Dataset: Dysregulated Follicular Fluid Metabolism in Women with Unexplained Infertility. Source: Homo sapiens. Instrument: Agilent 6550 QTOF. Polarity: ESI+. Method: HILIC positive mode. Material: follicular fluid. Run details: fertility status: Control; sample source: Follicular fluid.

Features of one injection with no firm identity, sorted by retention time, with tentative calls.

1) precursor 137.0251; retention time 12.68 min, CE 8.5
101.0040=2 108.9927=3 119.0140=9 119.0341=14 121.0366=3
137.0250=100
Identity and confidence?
Tentative composition C4H9O3S+. A better scan would help confirm this.

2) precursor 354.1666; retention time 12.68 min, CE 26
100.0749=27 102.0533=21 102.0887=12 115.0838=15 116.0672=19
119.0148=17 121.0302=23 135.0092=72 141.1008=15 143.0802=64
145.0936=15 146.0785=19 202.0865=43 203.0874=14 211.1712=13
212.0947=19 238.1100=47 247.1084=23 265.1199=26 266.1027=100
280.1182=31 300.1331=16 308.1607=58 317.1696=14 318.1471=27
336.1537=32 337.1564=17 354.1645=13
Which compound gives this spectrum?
Neutral losses: CH2O2 to 308.1607. Small ions: 143.0802 C6H11N2O2+, 141.1008 C7H13N2O+, 100.0749 C5H10NO+.

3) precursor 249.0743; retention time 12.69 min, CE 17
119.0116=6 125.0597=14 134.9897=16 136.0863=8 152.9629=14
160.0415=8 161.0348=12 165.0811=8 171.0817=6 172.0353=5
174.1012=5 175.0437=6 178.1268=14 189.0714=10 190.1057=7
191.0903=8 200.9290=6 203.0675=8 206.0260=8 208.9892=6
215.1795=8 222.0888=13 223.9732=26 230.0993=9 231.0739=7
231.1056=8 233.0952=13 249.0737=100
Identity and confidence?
Small ions: 174.1012 C10H12N3+.

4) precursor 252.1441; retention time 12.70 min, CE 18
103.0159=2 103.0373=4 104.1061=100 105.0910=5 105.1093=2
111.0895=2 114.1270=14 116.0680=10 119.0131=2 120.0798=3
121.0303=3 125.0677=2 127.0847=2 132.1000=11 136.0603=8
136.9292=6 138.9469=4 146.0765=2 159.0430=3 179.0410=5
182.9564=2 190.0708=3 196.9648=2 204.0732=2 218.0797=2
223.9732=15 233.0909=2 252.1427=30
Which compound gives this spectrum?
Small ions: 136.0603 C5H6N5+, 114.1270 C7H16N+, 104.1061 C5H14NO+.

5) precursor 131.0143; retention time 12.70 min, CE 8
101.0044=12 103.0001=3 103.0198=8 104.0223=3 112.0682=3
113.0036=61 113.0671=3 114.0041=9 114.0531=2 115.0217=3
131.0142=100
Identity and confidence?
Neutral losses: H2O to 113.0036, CO to 103.0198, CH2O to 101.0044.

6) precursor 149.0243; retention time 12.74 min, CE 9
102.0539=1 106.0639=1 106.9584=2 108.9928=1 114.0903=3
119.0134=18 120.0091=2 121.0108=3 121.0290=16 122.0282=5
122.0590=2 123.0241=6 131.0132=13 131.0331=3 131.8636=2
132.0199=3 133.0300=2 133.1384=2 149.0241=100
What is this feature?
Neutral losses: H2O to 131.0132, CO to 121.0290, CH2O to 119.0134.

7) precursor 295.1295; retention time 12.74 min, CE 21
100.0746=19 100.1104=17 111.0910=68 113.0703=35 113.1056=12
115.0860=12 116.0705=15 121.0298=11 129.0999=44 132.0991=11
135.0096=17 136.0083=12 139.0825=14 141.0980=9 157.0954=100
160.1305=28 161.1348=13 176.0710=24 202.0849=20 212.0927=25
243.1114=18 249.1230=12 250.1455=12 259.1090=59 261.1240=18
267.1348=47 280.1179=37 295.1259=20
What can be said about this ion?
Neutral losses: CO to 267.1348, 2 H2O to 259.1090, CH2O2 to 249.1230. Small ions: 157.0954 C7H13N2O2+, 113.0703 C5H9N2O+, 111.0910 C6H11N2+, 100.0746 C5H10NO+. Candidate ion formulas, none certain: C11H23N2O5S+, score 0.16.

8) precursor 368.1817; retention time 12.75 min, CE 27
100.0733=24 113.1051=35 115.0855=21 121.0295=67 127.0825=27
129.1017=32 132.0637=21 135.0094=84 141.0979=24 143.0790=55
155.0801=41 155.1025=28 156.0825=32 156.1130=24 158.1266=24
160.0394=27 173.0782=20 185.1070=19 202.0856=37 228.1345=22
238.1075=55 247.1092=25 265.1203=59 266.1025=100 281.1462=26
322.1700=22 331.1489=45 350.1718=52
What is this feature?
Neutral losses: H2O to 350.1718. Small ions: 155.0801 C7H11N2O2+, 115.0855 C5H11N2O+. Candidate ion formulas, none certain: C14H30N3O6S+, score 0.10.
